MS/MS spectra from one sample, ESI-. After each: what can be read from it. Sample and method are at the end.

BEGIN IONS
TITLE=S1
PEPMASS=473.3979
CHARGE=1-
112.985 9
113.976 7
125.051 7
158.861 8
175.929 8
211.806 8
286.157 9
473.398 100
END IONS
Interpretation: Tentative composition C31H53O3-. This ion alone may not settle the call. tR 449 s. Collision energy 35.

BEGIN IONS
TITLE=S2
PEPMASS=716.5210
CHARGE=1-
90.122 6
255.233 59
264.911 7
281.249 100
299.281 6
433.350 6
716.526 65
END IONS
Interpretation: Likely the lipid PE 34:1 (C39H76NO8P, [M-H]-). tR 458 s. Collision energy 35.
Peak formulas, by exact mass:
  m/z 255.233 C16H31O2-
  m/z 281.249 C18H33O2-
  m/z 716.526 precursor

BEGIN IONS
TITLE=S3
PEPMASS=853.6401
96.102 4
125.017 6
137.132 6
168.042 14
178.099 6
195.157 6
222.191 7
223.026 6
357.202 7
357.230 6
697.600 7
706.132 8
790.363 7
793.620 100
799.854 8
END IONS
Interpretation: Tentatively the lipid PE-Cer 44:4;O2 (C46H87N2O6P, [M+CH3COO]-). This scan alone may not settle the call. tR 456 s. Collision energy 35.
Peak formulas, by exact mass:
  m/z 137.132 C10H17-
  m/z 168.042 C4H11NO4P-
  m/z 793.620 C46H86N2O6P- (loss of C2H4O2)

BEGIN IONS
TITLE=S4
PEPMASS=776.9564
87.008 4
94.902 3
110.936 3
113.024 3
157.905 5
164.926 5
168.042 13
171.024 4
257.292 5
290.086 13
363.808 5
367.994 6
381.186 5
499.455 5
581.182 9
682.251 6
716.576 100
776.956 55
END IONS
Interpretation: Reads as multiply charged ion. This ion alone may not settle the call. The spectrum may be mixed. tR 453 s. Collision energy 35.

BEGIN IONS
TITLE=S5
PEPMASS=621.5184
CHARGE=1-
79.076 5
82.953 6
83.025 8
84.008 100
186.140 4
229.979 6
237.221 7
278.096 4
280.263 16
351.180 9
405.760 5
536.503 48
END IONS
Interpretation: Formula candidates: C37H69N2O5- 0.44. tR 464 s. Collision energy 35.

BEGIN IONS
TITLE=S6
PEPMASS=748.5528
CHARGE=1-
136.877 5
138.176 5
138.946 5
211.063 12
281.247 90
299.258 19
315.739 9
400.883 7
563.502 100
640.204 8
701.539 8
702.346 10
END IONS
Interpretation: Formula candidates: C40H79NO9P- 0.18. tR 470 s. Collision energy 35.

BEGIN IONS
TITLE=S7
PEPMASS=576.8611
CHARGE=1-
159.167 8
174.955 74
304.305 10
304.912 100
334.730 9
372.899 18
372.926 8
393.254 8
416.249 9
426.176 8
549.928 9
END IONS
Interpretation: Reads as inorganic or metal-containing ion. tR 450 s. Collision energy 35.

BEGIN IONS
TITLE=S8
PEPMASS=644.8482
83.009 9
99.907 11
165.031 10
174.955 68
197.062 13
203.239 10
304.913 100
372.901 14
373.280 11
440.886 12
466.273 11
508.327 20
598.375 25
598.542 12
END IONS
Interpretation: Reads as inorganic or metal-containing ion. tR 457 s. Collision energy 35.

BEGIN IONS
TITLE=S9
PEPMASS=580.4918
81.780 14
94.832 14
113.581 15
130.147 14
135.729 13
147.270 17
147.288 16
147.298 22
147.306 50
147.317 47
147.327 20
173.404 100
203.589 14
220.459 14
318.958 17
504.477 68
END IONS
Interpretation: Tentative composition C35H66NO5-. This scan alone may not settle the call. Some main peaks are unassigned, so the spectrum may be mixed. tR 459 s. Collision energy 35.

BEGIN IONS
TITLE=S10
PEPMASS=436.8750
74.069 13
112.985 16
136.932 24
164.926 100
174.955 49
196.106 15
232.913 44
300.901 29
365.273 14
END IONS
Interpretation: Reads as inorganic or metal-containing ion. tR 454 s. Collision energy 35.

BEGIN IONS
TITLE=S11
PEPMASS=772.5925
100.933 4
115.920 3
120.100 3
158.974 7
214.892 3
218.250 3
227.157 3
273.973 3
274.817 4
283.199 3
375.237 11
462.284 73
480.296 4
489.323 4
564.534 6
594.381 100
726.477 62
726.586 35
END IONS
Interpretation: Ion formula C43H82NO10-; adduct and structure open. Some main peaks are unassigned, so the spectrum may be mixed. The spectrum may be mixed. tR 464 s. Collision energy 35.

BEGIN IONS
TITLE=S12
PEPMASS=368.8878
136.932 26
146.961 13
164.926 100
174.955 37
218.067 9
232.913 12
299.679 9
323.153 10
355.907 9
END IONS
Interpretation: Reads as inorganic or metal-containing ion. The spectrum may be mixed. tR 457 s. Collision energy 35.

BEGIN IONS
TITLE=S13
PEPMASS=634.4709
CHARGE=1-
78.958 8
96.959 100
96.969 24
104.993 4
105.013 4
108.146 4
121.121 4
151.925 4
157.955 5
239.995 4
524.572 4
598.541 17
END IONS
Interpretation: Formula candidates: C34H70NO5P2- 0.19. tR 465 s. Collision energy 35.

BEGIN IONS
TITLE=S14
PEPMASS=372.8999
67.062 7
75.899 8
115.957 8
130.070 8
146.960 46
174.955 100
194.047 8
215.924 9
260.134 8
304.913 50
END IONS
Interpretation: Reads as inorganic or metal-containing ion. tR 460 s. Collision energy 35.

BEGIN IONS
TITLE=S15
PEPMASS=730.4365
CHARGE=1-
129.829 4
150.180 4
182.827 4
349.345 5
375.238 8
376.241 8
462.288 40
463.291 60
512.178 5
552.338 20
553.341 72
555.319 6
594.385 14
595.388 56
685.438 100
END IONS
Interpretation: Formula candidates: C37H64NO13- 0.22. tR 463 s. Collision energy 35.

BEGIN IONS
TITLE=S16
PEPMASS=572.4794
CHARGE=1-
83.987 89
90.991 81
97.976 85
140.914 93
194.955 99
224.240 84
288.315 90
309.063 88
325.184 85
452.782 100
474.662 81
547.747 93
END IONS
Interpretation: Ion formula C34H67ClNO3-; adduct and structure open. This ion alone may not settle the call. Some main peaks are unassigned, so the spectrum may be mixed. tR 465 s. Collision energy 35.

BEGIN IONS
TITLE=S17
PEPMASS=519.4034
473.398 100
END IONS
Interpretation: Tentative composition C32H55O5-. tR 449 s. Collision energy 35.
Peak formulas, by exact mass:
  m/z 473.398 C31H53O3- (loss of CH2O2)

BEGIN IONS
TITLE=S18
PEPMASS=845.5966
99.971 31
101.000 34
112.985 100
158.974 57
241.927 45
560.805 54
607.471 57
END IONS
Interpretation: Tentative composition C43H87N2NaO10P-. This ion alone may not settle the call. tR 465 s. Collision energy 35.
Peak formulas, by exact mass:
  m/z 112.985 C2H2NaO4-

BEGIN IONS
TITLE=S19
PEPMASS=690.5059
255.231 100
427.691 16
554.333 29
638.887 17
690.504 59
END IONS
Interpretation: Tentatively the lipid PE 32:0 (C37H74NO8P, [M-H]-). tR 453 s. Collision energy 35.
Peak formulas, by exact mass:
  m/z 255.231 C16H31O2-
  m/z 690.504 precursor

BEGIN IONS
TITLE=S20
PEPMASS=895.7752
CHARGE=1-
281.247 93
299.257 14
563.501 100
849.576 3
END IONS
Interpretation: Tentative composition C58H103O6-. tR 471 s. Collision energy 35.
Peak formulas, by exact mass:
  m/z 281.247 C18H33O2-
  m/z 299.257 C18H35O3-
  m/z 563.501 C36H67O4-

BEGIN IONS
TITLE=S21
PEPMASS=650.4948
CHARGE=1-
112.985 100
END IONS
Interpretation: Tentatively the lipid Cer 34:1;O2 (C34H67NO3, [M+CF3COO]-). This ion alone may not settle the call. tR 462 s. Collision energy 35.
Peak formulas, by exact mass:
  m/z 112.985 C2F3O2-

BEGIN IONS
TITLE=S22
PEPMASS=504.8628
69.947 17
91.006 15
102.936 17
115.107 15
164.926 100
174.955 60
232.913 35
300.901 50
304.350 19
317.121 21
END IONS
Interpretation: Reads as inorganic or metal-containing ion. tR 459 s. Collision energy 35.

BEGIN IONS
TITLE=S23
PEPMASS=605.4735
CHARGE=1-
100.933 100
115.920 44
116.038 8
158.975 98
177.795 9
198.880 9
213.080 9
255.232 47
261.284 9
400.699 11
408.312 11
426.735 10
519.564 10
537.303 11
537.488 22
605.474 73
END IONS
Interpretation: Tentative composition C35H66NaO6-. This ion alone may not settle the call. Some main peaks are unassigned, so the spectrum may be mixed. tR 471 s. Collision energy 35.

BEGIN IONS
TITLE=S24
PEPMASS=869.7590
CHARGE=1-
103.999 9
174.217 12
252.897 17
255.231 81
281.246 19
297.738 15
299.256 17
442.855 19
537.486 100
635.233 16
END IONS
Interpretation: Tentative composition C56H101O6-. tR 472 s. Collision energy 35.
Peak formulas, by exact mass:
  m/z 255.231 C16H31O2-
  m/z 281.246 C18H33O2-
  m/z 299.256 C18H35O3-
  m/z 537.486 C34H65O4-

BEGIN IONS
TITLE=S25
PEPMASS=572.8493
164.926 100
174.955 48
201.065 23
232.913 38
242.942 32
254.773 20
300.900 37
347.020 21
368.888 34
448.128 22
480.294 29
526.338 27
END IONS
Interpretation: Reads as inorganic or metal-containing ion. The spectrum may be mixed. tR 457 s. Collision energy 35.

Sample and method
Organism or sample type: Homo sapiens
Acquired on: Obitrap ID-X Tribrid
Run details: decomposition stage: Skeletonised; method: HILIC, negative ESI, metabolomics; clinical group: deceased body donor; time: 790 days post-mortem; material: tibial bone
Title: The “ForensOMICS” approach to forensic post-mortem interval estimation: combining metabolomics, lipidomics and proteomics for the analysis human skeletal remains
